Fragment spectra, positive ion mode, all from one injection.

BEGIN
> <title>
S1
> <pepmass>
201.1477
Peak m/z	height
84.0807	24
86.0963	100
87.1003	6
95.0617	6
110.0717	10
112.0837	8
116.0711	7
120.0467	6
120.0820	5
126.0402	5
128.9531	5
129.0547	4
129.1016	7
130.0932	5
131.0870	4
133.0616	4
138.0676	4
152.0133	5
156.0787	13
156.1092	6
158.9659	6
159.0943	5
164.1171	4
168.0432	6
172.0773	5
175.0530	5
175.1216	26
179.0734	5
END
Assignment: Formula: undetermined. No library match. Retention 49 s.

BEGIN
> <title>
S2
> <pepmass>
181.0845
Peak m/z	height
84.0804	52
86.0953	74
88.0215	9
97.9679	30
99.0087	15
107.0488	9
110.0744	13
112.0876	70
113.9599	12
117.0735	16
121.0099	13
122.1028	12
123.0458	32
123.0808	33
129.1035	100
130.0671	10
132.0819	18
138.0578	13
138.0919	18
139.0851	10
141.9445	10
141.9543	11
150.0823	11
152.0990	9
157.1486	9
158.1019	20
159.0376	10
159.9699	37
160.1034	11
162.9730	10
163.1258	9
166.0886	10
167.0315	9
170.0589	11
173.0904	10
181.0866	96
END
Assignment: Formula: undetermined. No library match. Retention 53 s.

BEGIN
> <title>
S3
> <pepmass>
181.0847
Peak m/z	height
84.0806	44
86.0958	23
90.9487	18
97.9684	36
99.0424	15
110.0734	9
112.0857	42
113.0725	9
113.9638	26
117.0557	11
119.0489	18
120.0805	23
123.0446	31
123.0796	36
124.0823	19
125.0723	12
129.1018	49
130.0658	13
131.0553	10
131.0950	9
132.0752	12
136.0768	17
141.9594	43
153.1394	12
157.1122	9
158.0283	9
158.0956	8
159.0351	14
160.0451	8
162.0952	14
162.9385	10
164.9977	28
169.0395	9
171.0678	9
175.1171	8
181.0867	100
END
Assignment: Fragments with one fitting formula: 136.0768 C8H10NO+, 123.0446 C7H7O2+, 120.0805 C8H10N+, 117.0557 C5H9O3+. Possible markers: 136.0768 (tyrosine immonium), 120.0805 (phenylalanine immonium). Formula: undetermined. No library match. Retention 52 s.

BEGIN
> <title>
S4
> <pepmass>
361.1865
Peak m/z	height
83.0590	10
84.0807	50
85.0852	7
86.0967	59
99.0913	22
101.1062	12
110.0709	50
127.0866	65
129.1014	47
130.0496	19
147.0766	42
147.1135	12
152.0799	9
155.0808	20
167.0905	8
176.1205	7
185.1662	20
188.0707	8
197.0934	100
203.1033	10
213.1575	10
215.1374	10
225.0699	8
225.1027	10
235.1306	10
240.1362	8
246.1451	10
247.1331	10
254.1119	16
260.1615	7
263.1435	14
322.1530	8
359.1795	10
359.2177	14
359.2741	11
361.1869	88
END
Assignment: Fragments with one fitting formula: 147.0766 C5H11N2O3+, 130.0496 C5H8NO3+, 110.0709 C5H8N3+, 99.0913 C5H11N2+, 86.0967 C5H12N+, 84.0807 C5H10N+. Possible markers: 110.0709 (histidine immonium), 86.0967 (leucine or isoleucine immonium), 84.0807 (lysine or pipecolate immonium). Formula: undetermined. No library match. Retention 50 s.

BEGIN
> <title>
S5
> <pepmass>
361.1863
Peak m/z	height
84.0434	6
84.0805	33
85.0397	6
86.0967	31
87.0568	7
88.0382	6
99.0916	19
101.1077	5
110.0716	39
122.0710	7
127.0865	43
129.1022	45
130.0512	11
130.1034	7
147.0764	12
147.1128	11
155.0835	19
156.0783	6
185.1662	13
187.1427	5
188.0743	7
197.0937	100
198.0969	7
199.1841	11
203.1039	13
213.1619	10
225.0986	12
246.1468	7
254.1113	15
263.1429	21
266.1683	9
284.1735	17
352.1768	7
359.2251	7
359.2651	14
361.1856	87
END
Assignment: Fragments with one fitting formula: 147.1128 C6H15N2O2+, 147.0764 C5H11N2O3+, 122.0710 C6H8N3+, 101.1077 C5H13N2+, 99.0916 C5H11N2+, 86.0967 C5H12N+, 85.0397 C3H5N2O+, 84.0805 C5H10N+. Possible markers: 86.0967 (leucine or isoleucine immonium), 84.0805 (lysine or pipecolate immonium). Formula: undetermined. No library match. Retention 52 s.

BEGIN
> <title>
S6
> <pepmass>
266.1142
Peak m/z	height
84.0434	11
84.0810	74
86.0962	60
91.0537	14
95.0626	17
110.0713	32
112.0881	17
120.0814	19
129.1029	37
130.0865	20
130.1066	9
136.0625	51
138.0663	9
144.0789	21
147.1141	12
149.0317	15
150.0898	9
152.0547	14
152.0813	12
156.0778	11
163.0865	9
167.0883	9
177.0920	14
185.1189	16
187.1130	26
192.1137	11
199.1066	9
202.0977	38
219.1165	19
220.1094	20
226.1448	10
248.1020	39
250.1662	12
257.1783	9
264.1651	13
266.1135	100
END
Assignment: Likely formula C12H15N3O4 ([M+H]+, ion C12H16N3O4+). A better scan would help confirm this. (p = 0.74). Retention 51 s.
Annotated peaks: 266.1135 C12H16N3O4+ (precursor); 248.1020 C12H14N3O3+ (loss of H2O); 220.1094 C11H14N3O2+ (loss of CH2O2); 202.0977 C11H12N3O+ (loss of CH2O2 + H2O); 192.1137 C10H14N3O+ (loss of C2H2O3); 177.0920 C11H13O2+ (loss of CH3N3O2); 163.0865 C9H11N2O+; 156.0778 C6H10N3O2+; 152.0813 C7H10N3O+; 136.0625 C7H8N2O+•; 130.0865 C6H12NO2+; 129.1029 C6H13N2O+; 120.0814 C8H10N+; 110.0713 C5H8N3+; 91.0537 C7H7+; 86.0962 C5H12N+; 84.0810 C5H10N+

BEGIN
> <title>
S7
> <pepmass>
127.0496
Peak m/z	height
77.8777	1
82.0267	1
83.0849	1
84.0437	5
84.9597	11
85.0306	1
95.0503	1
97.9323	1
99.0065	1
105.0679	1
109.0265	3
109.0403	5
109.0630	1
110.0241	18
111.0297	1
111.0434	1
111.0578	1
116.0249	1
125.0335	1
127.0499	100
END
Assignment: Likely formula C5H6N2O2 ([M+H]+, ion C5H7N2O2+). A better scan would help confirm this. (p = 0.87). Retention 49 s.
Annotated peaks: 127.0499 C5H7N2O2+ (precursor); 110.0241 C5H4NO2+ (loss of NH3); 109.0403 C5H5N2O+ (loss of H2O); 84.0437 C4H6NO+ (loss of HNCO)
Chance of each structure for C5H6N2O2 [M+H]+: 0.31 Thymine, Cc1cnc(O)nc1O; 0.69 not listed

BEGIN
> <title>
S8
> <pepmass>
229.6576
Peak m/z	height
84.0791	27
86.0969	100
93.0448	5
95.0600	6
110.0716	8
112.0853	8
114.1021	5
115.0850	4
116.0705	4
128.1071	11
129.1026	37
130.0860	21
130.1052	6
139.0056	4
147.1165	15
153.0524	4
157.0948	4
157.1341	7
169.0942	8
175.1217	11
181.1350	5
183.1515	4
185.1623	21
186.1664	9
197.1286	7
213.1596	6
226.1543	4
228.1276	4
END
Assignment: Formula: undetermined. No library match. Retention 51 s.

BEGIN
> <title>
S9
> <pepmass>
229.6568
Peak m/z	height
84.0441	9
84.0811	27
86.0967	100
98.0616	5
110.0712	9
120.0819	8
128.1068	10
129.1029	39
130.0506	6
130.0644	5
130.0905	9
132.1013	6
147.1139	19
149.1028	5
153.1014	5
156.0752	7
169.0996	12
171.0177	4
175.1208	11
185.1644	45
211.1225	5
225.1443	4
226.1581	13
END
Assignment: Formula: undetermined. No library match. Retention 51 s.

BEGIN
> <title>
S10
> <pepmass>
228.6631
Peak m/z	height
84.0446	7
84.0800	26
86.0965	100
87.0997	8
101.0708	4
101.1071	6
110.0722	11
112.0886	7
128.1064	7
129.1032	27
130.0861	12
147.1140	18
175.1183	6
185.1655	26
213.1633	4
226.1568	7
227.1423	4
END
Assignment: Formula: undetermined. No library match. Retention 53 s.

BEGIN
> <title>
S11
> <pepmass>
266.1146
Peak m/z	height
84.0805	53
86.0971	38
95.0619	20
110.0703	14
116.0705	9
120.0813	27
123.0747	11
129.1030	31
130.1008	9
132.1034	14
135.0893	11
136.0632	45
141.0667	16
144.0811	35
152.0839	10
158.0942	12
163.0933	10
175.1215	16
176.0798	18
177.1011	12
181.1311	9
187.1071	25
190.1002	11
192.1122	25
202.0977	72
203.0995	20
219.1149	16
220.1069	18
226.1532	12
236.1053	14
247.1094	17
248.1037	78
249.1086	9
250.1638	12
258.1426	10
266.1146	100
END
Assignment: Likely formula C12H15N3O4 ([M+H]+, ion C12H16N3O4+). A better scan would help confirm this. (p = 0.83). Retention 53 s.
Annotated peaks: 266.1146 C12H16N3O4+ (precursor); 248.1037 C12H14N3O3+ (loss of H2O); 202.0977 C11H12N3O+ (loss of CH2O2 + H2O); 152.0839 C9H12O2+•; 144.0811 C10H10N+; 141.0667 C6H9N2O2+; 136.0632 C7H8N2O+•; 129.1030 C6H13N2O+; 120.0813 C8H10N+; 116.0705 C5H10NO2+; 86.0971 C5H12N+; 84.0805 C5H10N+

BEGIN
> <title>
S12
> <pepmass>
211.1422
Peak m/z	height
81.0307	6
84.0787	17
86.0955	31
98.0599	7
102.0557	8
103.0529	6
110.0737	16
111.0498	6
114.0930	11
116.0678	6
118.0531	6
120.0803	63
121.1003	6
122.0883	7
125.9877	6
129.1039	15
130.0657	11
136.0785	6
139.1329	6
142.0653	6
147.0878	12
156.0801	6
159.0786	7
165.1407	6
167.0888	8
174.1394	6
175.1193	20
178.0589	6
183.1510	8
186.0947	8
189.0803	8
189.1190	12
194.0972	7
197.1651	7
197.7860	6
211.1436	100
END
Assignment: Fragments with one fitting formula: 120.0803 C8H10N+, 102.0557 C4H8NO2+. Possible markers: 120.0803 (phenylalanine immonium). Formula: undetermined. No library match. Retention 53 s.

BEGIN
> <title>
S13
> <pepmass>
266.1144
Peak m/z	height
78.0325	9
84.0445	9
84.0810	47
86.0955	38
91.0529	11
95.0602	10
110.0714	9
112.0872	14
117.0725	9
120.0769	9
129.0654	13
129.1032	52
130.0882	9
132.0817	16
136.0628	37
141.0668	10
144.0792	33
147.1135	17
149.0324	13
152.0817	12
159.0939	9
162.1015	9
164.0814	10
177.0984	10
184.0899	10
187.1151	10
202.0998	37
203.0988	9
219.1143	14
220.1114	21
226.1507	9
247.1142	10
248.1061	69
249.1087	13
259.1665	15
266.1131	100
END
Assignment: Ion formula probably C12H16N3O4+. Retention 51 s.

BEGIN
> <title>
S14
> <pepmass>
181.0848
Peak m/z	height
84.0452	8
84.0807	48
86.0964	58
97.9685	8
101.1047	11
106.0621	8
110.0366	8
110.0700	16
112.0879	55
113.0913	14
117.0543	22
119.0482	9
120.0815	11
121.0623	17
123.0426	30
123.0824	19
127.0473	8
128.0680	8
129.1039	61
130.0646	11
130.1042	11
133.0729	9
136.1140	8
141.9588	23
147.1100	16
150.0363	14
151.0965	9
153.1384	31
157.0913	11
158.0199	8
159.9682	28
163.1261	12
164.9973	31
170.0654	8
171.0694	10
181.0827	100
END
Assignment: Fragments with one fitting formula: 130.0646 C9H8N+, 117.0543 C5H9O3+. Possible markers: 130.0646 (indole methylene). Formula: undetermined. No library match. Retention 52 s.

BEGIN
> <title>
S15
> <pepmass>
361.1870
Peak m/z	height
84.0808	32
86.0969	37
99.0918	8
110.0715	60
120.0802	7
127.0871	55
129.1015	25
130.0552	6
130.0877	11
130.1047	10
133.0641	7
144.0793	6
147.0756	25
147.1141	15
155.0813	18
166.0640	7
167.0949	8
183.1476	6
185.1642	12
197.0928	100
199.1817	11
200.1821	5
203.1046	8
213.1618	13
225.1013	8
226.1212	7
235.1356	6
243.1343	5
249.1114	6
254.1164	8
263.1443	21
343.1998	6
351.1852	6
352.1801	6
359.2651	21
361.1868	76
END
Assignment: Fragments with one fitting formula: 127.0871 C6H11N2O+, 120.0802 C8H10N+, 99.0918 C5H11N2+, 86.0969 C5H12N+, 84.0808 C5H10N+. Possible markers: 86.0969 (leucine or isoleucine immonium), 84.0808 (lysine or pipecolate immonium). Formula candidates: C18H25N4O4+ 0.12. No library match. Retention 50 s.

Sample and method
Organism: Eggerthella sinensis
Acquired on: maXis
Study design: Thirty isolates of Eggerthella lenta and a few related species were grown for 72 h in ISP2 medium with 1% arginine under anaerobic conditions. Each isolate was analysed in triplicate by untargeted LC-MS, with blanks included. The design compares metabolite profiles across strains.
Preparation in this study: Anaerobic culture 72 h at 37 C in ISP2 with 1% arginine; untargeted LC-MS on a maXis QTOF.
This injection: setting: anaerobic, 37 C; method: maXis; strain: DSM16107; time: 72 h; medium: ISP2 with 1% arginine
Data set: UCSF E lenta cultures of 30 isolates
